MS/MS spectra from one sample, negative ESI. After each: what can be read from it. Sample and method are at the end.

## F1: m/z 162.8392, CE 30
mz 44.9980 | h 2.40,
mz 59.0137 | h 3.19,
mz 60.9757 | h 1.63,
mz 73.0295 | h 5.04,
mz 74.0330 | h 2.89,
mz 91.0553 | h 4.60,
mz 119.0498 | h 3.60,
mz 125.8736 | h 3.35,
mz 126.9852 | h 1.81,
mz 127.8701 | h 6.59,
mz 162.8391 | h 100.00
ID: Formula: undetermined. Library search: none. Observed at 479 s.

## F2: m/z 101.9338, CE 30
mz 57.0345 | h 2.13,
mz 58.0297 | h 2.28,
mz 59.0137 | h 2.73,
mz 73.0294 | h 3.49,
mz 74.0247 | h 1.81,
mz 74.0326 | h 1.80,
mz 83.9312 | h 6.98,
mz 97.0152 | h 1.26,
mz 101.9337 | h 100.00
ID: Formula: undetermined. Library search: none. The spectrum may be mixed. Observed at 456 s.

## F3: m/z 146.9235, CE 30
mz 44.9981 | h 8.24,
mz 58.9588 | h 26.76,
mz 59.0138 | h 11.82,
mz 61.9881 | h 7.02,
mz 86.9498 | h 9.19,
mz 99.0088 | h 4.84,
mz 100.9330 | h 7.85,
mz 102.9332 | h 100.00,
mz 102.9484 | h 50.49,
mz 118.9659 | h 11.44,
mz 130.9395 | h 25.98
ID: Mass differences fit CO2 to 102.9332. Formula: undetermined. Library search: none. The spectrum may be mixed. Observed at 451 s.

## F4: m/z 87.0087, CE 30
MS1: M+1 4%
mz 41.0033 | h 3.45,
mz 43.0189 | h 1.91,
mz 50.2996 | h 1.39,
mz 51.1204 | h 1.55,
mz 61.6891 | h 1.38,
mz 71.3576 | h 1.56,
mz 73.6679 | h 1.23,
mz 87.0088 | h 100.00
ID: Composition C3H3O3-; not identified further. Observed at 451 s.

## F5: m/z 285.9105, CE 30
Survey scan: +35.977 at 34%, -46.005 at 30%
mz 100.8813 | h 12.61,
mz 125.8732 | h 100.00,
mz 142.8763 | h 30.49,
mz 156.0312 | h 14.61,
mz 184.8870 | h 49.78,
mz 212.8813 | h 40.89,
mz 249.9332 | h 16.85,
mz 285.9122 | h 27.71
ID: Likely inorganic or metal-containing ion. Observed at 478 s.

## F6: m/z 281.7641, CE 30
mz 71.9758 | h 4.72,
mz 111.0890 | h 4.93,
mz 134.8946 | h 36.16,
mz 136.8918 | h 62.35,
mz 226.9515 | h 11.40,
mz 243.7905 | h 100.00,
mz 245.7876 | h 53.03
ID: Likely inorganic or metal-containing ion. Observed at 450 s.

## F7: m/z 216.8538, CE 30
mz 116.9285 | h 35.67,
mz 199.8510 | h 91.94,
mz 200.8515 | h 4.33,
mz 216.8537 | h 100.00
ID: Likely inorganic or metal-containing ion. Observed at 452 s.

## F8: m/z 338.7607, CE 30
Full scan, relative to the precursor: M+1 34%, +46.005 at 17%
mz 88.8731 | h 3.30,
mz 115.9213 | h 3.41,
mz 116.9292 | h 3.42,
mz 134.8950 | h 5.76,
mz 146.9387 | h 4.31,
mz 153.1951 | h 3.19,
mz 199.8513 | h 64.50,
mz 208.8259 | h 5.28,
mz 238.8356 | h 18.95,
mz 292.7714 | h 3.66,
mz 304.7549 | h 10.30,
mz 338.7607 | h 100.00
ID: Likely inorganic or metal-containing ion. Observed at 449 s.

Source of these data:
Organism: Lacticaseibacillus casei
Acquired on: Thermo Orbitrap Exploris 120
Sample metadata: material: bacterial cells; genotype: wild type; method: negative ion mode, reversed phase; dose: 1.5 mM; treatment: hydrogen peroxide oxidative stress; time: 2 hours; medium: MRS
Project: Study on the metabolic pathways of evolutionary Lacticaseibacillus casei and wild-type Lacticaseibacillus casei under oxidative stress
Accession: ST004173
